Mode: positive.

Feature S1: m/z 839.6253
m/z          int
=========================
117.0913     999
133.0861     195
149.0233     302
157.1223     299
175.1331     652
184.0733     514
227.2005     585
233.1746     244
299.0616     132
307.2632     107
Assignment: Small ions: 117.0913 C6H13O2+. RT 3644 s.

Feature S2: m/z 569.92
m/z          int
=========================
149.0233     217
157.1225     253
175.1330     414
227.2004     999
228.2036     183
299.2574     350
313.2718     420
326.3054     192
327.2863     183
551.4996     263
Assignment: Unassigned. RT 3649 s.

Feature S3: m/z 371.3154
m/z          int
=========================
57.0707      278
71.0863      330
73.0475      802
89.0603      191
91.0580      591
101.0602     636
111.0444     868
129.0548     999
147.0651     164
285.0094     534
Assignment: Small ions: 111.0444 C6H7O2+, 101.0602 C5H9O2+, 89.0603 C4H9O2+, 71.0863 C5H11+, 57.0707 C4H9+. RT 3667 s.

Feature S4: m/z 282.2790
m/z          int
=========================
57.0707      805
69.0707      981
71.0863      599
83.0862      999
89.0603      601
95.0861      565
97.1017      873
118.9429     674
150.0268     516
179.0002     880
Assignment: Small ions: 97.1017 C7H13+, 95.0861 C7H11+, 83.0862 C6H11+, 71.0863 C5H11+, 69.0707 C5H9+, 57.0707 C4H9+. RT 3658 s.

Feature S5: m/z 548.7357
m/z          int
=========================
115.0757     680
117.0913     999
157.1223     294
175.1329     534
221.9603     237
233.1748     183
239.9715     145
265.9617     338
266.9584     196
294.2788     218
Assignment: Small ions: 117.0913 C6H13O2+, 115.0757 C6H11O2+. RT 3664 s.

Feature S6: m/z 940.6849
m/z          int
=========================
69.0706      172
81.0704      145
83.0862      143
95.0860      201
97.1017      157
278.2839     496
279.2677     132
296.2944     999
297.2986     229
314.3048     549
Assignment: Small ions: 97.1017 C7H13+, 95.0860 C7H11+, 83.0862 C6H11+, 81.0704 C6H9+, 69.0706 C5H9+. RT 3664 s.

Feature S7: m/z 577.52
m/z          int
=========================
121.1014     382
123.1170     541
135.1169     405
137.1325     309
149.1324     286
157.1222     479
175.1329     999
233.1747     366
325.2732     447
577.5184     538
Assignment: Small ions: 123.1170 C9H15+, 121.1014 C9H13+. RT 3644 s.

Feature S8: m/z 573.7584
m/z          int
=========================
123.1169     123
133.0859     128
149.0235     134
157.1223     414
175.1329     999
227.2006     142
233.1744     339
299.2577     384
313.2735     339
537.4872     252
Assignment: Small ions: 123.1169 C9H15+. RT 3660 s.

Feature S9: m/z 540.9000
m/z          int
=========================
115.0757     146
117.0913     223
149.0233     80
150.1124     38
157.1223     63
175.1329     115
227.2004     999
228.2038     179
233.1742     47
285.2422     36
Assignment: Small ions: 117.0913 C6H13O2+, 115.0757 C6H11O2+. RT 3667 s.

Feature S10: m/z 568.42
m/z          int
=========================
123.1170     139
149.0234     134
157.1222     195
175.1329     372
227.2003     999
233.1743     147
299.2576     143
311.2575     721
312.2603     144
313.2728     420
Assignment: Small ions: 123.1170 C9H15+. RT 3665 s.

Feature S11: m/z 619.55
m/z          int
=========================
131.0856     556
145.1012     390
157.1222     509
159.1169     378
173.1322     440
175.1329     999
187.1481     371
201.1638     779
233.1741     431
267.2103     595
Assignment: Small ions: 131.0856 C10H11+. RT 3657 s.

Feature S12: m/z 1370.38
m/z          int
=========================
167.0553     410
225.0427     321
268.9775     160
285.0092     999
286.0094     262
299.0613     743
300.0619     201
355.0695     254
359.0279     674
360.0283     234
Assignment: Likely siloxane background ion. Estimated probability 0.95. RT 3649 s.

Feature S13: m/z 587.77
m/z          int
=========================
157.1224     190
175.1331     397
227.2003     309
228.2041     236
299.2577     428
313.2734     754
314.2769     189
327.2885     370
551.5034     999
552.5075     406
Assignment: Unknown. RT 3646 s.

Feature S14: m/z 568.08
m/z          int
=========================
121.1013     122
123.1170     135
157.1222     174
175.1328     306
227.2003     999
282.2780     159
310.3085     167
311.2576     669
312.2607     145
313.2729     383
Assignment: Small ions: 123.1170 C9H15+, 121.1013 C9H13+. RT 3666 s.

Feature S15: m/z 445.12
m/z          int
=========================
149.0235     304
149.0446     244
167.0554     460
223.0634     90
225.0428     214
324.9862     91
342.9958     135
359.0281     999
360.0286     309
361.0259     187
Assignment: Likely siloxane background ion. Estimated probability 0.95. RT 3656 s.

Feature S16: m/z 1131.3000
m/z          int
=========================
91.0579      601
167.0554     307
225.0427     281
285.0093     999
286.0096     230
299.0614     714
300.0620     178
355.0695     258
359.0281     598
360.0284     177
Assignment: Likely siloxane background ion. Estimated probability 0.95. RT 3656 s.

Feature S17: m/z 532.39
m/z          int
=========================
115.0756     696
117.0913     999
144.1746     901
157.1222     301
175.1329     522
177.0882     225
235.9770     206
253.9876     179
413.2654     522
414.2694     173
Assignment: Small ions: 117.0913 C6H13O2+, 115.0756 C6H11O2+. RT 3666 s.

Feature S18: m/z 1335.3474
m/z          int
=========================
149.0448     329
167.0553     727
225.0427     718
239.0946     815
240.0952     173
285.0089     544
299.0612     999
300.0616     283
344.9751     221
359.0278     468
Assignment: Likely siloxane background ion. Estimated probability 0.95. RT 3662 s.

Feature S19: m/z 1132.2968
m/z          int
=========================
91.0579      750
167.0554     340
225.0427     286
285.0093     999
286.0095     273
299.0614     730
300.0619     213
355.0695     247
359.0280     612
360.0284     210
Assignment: Likely siloxane background ion. Estimated probability 0.95. RT 3645 s.

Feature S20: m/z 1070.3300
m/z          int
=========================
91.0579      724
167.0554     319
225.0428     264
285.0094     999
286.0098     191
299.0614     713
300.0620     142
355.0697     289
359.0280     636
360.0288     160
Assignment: Likely siloxane background ion. Estimated probability 0.95. RT 3669 s.

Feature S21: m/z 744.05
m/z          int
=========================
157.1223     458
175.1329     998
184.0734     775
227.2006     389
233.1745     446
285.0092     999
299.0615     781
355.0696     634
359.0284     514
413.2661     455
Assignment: Likely siloxane background ion. Estimated probability 0.95. RT 3657 s.

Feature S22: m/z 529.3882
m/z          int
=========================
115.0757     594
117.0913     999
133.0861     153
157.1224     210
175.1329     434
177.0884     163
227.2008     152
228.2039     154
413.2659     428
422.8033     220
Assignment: Small ions: 117.0913 C6H13O2+, 115.0757 C6H11O2+. RT 3654 s.

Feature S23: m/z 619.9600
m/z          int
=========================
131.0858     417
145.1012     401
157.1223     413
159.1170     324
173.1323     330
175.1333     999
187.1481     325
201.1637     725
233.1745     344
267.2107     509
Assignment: Small ions: 131.0858 C10H11+. RT 3651 s.

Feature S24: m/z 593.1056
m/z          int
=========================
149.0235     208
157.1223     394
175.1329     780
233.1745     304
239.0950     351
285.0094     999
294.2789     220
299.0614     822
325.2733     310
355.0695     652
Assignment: No annotation. RT 3661 s.

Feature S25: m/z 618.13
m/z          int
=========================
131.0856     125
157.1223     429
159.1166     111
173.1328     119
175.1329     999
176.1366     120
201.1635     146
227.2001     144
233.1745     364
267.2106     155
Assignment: Small ions: 173.1328 C13H17+, 131.0856 C10H11+. RT 3668 s.

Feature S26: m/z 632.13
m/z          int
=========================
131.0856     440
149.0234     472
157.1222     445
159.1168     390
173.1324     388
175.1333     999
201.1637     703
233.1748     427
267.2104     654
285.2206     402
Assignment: Small ions: 131.0856 C10H11+. RT 3647 s.

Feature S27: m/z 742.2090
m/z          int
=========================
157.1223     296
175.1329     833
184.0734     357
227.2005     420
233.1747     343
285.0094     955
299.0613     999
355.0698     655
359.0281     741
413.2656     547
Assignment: Likely siloxane background ion. Estimated probability 0.95. RT 3650 s.

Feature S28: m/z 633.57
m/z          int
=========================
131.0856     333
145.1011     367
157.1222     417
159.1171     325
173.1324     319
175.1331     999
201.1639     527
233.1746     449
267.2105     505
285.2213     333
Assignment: Small ions: 159.1171 C12H15+, 131.0856 C10H11+. RT 3645 s.

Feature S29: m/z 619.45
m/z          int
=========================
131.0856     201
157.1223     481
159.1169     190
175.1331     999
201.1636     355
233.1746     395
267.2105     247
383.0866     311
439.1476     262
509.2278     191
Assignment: Small ions: 131.0856 C10H11+. RT 3646 s.

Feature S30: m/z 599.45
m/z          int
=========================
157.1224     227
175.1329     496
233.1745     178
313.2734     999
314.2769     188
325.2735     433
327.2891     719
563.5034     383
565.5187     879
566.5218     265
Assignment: Unassigned. RT 3667 s.

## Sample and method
Organism: Theonella swinhoei
Mass spectrometer: Q Exactive
Preparation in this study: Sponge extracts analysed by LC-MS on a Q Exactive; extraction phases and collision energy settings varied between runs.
Title: Theonella swinhoei (white chemotype)
